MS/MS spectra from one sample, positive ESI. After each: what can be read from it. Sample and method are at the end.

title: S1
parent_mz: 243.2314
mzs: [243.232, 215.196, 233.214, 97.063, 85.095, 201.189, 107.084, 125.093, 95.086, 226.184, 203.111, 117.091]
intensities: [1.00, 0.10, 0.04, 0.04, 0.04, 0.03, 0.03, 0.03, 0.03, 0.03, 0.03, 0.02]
Likely formula C15H30O2 ([M+H]+, ion C15H31O2+). tR 482 s.

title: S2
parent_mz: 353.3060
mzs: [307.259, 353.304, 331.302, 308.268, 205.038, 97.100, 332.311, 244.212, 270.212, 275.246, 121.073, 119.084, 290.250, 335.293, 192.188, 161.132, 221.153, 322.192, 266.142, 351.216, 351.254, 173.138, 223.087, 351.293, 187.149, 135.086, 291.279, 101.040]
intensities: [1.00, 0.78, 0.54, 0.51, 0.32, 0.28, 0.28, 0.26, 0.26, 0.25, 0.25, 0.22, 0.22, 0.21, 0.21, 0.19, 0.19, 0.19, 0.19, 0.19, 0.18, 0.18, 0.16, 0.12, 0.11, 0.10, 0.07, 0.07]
Best ion formula, uncertain: C22H41O3+. A better scan would help confirm this. Much of the strong signal is not assigned to this ion. tR 483 s.

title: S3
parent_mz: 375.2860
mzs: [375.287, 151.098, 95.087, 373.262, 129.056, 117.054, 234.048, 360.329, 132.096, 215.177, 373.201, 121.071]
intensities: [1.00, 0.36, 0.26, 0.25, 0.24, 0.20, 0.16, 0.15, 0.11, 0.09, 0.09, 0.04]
Best ion formula, uncertain: C24H39O3+. A better scan would help confirm this. tR 484 s.

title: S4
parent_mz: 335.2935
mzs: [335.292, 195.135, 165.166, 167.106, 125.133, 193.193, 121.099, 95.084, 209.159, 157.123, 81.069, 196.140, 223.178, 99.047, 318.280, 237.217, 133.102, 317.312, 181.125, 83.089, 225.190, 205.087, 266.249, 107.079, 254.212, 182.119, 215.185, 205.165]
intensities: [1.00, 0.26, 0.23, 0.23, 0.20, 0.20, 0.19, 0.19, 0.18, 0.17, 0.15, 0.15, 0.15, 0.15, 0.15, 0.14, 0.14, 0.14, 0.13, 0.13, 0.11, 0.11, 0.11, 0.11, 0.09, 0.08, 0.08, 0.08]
Ion formula C22H39O2+; adduct and structure open. A better scan would help confirm this. Much of the strong signal is not assigned to this ion. tR 488 s.

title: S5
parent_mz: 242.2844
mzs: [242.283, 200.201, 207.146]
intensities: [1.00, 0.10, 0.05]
Best ion formula, uncertain: C16H36N+. tR 485 s.

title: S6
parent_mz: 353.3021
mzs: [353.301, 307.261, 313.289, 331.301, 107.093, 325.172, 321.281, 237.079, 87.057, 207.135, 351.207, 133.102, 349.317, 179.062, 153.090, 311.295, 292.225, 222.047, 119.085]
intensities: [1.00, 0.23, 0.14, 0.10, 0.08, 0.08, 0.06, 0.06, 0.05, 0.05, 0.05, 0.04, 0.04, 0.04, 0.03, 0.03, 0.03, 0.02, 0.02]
Neutral losses: C2H6O to 307.261. By mass alone: 133.102 C10H13+, 119.085 C9H11+. No formula scored well. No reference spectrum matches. tR 488 s.

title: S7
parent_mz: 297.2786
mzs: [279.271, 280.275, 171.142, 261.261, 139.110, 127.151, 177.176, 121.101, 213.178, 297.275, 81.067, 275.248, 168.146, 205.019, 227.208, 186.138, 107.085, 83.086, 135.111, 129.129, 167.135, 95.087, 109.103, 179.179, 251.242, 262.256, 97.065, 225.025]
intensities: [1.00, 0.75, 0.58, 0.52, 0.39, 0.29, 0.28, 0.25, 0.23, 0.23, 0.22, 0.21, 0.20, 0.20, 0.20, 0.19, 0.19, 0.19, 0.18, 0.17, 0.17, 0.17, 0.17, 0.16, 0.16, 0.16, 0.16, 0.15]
Ion formula C19H37O2+; adduct and structure open. Much of the strong signal is not assigned to this ion. tR 483 s.

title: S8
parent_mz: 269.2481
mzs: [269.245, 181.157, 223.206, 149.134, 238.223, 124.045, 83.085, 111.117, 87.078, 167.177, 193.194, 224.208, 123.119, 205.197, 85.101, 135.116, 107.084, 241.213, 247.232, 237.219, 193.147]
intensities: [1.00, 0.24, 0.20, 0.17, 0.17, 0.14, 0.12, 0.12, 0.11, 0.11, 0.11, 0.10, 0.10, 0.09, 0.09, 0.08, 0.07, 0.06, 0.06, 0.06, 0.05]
Best ion formula, uncertain: C17H33O2+. tR 487 s.

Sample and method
Organism: Homo sapiens
Instrument: maXis
Preparation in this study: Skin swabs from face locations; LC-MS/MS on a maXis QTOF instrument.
Treatment: Colgate facial cleanser
Material: facial skin swab
Time: day 14, 88 hours after use
Data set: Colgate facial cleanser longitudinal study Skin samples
Keywords: Facial cleanser, skin, temporal
